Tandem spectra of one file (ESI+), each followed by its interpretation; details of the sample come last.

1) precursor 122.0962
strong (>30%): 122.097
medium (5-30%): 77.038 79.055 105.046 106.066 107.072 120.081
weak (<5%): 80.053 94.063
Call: C8H12N+; most likely C8H11N as [M+H]+. No structure assigned. RT = 383 s.
Peak formulas, by exact mass: 77.038 C6H5+ loss of C2H7N; 106.066 C7H8N+ loss of CH4; 107.072 C7H9N+•; 122.097 C8H12N+ (precursor)
Ranked candidates for C8H11N [M+H]+: 2,4,6-Trimethylpyridine, Cc1cc(C)nc(C)c1 (0.21); 3,5-Xylidine, Cc1cc(C)cc(N)c1 (0.04); 2,3-Xylidine, Cc1cccc(N)c1C (0.03); 2,4-Dimethylaniline, Cc1ccc(N)c(C)c1 (0.03); something else (0.69)

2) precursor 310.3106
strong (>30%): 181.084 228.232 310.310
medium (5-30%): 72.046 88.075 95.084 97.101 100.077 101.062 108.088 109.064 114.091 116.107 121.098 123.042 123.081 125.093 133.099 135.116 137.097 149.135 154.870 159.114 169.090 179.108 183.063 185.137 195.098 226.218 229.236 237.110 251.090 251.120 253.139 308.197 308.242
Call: Best ion formula, uncertain: C20H40NO+. RT = 379 s

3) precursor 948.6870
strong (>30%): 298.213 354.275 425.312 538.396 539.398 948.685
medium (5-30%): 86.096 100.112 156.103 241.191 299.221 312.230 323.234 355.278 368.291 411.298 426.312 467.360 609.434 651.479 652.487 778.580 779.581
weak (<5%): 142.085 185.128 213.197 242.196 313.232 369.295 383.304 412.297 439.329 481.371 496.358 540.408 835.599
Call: By mass alone: 100.112 C6H14N+, 86.096 C5H12N+. RT = 360 s

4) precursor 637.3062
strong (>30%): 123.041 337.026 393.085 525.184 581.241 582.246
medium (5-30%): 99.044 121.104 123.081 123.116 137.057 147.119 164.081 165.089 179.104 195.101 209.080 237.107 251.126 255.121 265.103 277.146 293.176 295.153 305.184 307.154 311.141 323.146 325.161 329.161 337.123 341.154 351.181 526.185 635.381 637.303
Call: By mass alone: 99.044 C5H7O2+. RT = 368 s

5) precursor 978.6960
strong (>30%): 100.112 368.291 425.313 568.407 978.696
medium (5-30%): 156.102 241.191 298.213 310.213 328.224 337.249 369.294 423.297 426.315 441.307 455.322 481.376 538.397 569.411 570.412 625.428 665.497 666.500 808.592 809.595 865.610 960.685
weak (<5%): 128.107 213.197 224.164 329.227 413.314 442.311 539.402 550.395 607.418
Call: By mass alone: 156.102 C8H14NO2+, 100.112 C6H14N+. RT = 365 s

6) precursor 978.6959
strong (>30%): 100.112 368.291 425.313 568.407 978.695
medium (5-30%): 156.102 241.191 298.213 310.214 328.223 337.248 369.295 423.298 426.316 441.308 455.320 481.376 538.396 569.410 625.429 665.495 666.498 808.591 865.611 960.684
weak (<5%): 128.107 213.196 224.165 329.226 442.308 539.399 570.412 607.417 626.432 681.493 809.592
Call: By mass alone: 156.102 C8H14NO2+, 100.112 C6H14N+. RT = 363 s

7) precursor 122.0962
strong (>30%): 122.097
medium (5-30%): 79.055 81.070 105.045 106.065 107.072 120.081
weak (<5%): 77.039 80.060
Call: C8H12N+; most likely C8H11N as [M+H]+. No structure assigned. RT = 385 s.
Peak formulas, by exact mass: 77.039 C6H5+ loss of C2H7N; 81.070 C6H9+ loss of C2H3N; 106.065 C7H8N+ loss of CH4; 107.072 C7H9N+•; 122.097 C8H12N+ (precursor)
Ranked candidates for C8H11N [M+H]+: 2,4,6-Trimethylpyridine, Cc1cc(C)nc(C)c1 (0.21); 3,5-Xylidine, Cc1cc(C)cc(N)c1 (0.04); 2,3-Xylidine, Cc1cccc(N)c1C (0.03); 2,4-Dimethylaniline, Cc1ccc(N)c(C)c1 (0.03); something else (0.69)

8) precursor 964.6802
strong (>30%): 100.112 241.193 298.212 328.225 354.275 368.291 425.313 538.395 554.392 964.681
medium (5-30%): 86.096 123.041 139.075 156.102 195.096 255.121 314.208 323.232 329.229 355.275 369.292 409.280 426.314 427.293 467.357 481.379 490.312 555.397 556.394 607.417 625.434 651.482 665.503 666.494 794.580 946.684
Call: By mass alone: 156.102 C8H14NO2+, 100.112 C6H14N+, 86.096 C5H12N+. RT = 360 s

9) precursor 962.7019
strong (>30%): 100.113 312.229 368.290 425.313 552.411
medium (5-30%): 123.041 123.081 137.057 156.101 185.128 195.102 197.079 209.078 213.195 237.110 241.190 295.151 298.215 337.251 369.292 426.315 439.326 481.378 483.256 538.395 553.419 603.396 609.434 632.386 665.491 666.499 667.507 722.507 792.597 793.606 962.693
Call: By mass alone: 100.113 C6H14N+. RT = 373 s

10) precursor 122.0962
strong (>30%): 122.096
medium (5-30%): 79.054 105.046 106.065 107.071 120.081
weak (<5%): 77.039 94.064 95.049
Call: Best ion formula, uncertain: C8H12N+. A better scan would help confirm this. RT = 387 s

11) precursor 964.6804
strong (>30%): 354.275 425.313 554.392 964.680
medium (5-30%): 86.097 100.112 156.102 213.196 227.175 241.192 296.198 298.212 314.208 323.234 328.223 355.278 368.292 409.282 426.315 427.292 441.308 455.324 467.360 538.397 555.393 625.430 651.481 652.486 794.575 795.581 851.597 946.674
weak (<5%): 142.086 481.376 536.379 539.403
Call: By mass alone: 156.102 C8H14NO2+, 100.112 C6H14N+, 86.097 C5H12N+. RT = 358 s

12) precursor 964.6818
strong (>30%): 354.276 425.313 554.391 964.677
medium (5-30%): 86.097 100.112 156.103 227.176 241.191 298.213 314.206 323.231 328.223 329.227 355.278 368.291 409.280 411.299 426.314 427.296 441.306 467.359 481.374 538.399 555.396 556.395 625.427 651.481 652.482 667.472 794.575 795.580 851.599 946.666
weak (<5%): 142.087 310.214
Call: By mass alone: 100.112 C6H14N+, 86.097 C5H12N+. RT = 355 s

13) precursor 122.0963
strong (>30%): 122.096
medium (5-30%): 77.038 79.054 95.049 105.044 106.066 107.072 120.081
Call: Best ion formula, uncertain: C8H12N+. A better scan would help confirm this. RT = 372 s

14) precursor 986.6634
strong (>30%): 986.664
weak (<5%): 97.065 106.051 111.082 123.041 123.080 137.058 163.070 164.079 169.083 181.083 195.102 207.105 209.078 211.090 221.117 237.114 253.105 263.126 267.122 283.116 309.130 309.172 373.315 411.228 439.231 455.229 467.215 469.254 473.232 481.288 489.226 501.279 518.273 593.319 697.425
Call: By mass alone: 106.051 C3H8NO3+, 97.065 C6H9O+. RT = 355 s

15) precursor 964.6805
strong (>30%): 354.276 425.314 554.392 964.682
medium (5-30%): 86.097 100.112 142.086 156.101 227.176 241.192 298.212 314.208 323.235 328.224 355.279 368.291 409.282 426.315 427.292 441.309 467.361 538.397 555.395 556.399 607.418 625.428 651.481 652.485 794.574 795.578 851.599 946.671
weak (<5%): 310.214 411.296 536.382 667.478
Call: By mass alone: 142.086 C7H12NO2+, 100.112 C6H14N+, 86.097 C5H12N+. RT = 356 s

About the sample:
Organism or sample type: Lophiostoma corticola
MS platform: impact HD
Preparation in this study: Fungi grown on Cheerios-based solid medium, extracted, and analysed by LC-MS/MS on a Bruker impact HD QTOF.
Medium: Cheerios-based medium
Material: fungal culture extract
Study: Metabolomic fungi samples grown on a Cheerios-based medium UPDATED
